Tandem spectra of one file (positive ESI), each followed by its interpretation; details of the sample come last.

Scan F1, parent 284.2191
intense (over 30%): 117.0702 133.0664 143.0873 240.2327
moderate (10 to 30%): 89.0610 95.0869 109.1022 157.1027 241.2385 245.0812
Unknown. Eluted at 271 s.

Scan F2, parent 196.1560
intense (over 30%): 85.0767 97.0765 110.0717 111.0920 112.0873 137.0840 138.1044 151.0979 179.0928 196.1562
Best ion formula, uncertain: C9H18N5+. Eluted at 457 s.
Fragment ions: 196.1562 precursor; 151.0979 C7H11N4+ loss of C2H7N; 112.0873 C5H10N3+ loss of C4H8N2; 111.0920 C6H11N2+ loss of C3H7N3; 110.0717 C5H8N3+ loss of C4H10N2; 97.0765 C5H9N2+ loss of C4H9N3; 85.0767 C4H9N2+

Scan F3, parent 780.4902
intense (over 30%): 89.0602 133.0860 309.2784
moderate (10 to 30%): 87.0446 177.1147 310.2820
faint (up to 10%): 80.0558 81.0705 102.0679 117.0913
Low-mass fragments fit 117.0913 C6H13O2+, 89.0602 C4H9O2+, 87.0446 C4H7O2+, 81.0705 C6H9+. Often a marker: 89.0602 (polyethylene glycol unit); isomers are possible. Eluted at 325 s.

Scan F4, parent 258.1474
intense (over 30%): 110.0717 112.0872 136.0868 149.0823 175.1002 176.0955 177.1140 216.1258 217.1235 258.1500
Low-mass fragments fit 136.0868 C7H10N3+, 112.0872 C5H10N3+, 110.0717 C5H8N3+. Often a marker: 110.0717 (histidine immonium); isomers are possible. Eluted at 452 s.

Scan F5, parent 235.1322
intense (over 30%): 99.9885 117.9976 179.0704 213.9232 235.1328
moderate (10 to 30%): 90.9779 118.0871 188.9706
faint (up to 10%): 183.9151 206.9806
Best ion formula, uncertain: C14H19O3+. Eluted at 253 s.

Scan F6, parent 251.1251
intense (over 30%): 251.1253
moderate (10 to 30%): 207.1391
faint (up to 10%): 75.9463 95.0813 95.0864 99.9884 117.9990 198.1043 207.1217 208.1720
Ion formula C12H20NaO4+; adduct and structure open. This ion alone may not settle the call. Eluted at 246 s.

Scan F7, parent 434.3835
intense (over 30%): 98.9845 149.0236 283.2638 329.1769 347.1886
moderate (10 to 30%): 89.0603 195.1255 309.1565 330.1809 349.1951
Ion formula C24H52NO5+; adduct and structure open. This scan alone may not settle the call. Much of the strong signal is not assigned to this ion. Eluted at 352 s.

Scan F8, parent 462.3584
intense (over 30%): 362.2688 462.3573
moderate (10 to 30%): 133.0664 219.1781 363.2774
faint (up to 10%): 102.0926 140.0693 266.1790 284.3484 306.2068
Ion formula C28H48NO4+; adduct and structure open. This scan alone may not settle the call. Eluted at 273 s.

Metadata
Listed for the study as a whole: Homo sapiens, environmental samples
MS platform: Orbitrap (Q-Exactive)
Preparation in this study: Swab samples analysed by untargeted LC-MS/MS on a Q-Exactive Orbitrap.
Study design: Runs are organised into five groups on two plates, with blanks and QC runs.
Sample metadata: material: swab
